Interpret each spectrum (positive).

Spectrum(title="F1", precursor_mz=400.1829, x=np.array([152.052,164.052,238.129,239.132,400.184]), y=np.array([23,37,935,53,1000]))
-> Precursor loses C6H10O5 to 238.129. Tentative composition C16H26N5O7+. Confidence 0.69. Observed at 128 s.

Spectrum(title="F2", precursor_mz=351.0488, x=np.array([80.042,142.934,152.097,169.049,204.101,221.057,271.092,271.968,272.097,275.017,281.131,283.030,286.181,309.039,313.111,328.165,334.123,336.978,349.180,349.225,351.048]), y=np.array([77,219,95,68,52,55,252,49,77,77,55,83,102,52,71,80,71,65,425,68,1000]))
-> Precursor loses C2H2O to 309.039, SO3 to 271.092. No formula scored well. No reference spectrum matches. Observed at 136 s.

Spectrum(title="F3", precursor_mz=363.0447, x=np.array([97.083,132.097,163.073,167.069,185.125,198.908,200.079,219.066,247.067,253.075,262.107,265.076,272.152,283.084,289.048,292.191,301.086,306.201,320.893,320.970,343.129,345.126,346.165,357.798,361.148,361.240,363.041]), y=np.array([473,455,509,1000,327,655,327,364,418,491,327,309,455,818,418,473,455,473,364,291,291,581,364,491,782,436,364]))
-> Tentative composition C11H20N2NaO4S3+. This ion alone may not settle the call. Observed at 137 s.

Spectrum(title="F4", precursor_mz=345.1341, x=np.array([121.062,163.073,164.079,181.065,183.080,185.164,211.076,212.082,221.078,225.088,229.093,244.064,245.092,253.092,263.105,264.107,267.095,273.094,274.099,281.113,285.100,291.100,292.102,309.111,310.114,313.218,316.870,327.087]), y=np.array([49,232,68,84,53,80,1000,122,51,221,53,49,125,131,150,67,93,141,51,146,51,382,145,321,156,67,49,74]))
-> Precursor loses 2 H2O to 309.111, 3 H2O to 291.100. Fragment formulas: 309.111 C19H17O4+, 291.100 C19H15O3+, 263.105 C18H15O2+, 225.088 C15H13O2+, 211.076 C14H11O2+, 163.073 C10H11O2+. Tentative composition C19H21O6+. Confidence 0.55. Observed at 155 s.
Possible structures for C19H20O6 [M+H]+ (probability): CC1CC(=O)C2=C(C1)CC(O)C1(O)C2C(=O)c2cccc(O)c2C1O: 0.15; something else: 0.85

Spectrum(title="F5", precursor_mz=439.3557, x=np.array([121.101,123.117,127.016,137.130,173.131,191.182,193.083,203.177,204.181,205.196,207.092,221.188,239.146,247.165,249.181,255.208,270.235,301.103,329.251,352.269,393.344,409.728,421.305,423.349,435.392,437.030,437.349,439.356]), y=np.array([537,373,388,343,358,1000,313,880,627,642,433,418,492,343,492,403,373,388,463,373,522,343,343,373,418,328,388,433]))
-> Fragment formulas: 255.208 C19H27+, 221.188 C15H25O+, 205.196 C15H25+, 203.177 C15H23+, 123.117 C9H15+, 121.101 C9H13+. Tentative composition C30H47O2+. Much of the strong signal is not assigned to this ion. Observed at 304 s.

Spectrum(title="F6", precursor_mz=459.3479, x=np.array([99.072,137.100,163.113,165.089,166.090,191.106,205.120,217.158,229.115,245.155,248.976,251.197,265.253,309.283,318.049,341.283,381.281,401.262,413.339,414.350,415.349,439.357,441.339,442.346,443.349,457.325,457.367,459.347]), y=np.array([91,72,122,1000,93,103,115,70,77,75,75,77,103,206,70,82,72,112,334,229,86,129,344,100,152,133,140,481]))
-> Precursor loses H2O to 441.339, CH2O2 to 413.339. Peaks explained: 441.339 C29H45O3+, 413.339 C28H45O2+, 165.089 C10H13O2+. Tentative composition C29H47O4+. Confidence 0.80. Observed at 331 s.

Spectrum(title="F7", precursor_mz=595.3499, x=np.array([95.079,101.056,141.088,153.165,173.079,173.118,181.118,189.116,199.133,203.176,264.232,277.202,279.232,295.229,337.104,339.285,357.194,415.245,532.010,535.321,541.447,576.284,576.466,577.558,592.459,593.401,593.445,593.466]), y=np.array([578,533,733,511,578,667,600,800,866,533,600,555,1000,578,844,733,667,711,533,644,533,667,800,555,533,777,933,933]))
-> Tentative composition C30H52NaO10+. This ion alone may not settle the call. Observed at 336 s.

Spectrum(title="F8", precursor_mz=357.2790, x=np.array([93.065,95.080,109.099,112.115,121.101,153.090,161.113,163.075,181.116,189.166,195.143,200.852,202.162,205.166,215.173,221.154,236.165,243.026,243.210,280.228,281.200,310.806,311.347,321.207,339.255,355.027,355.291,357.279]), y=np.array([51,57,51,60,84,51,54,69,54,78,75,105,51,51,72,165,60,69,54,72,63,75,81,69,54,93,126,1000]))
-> Tentative composition C24H37O2+. May be an in-source fragment. Observed at 382 s.

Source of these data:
Organism or sample type: Homo sapiens
Mass spectrometer: maXis
Sample: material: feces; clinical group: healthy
Study: DrugMetabolism
Tags: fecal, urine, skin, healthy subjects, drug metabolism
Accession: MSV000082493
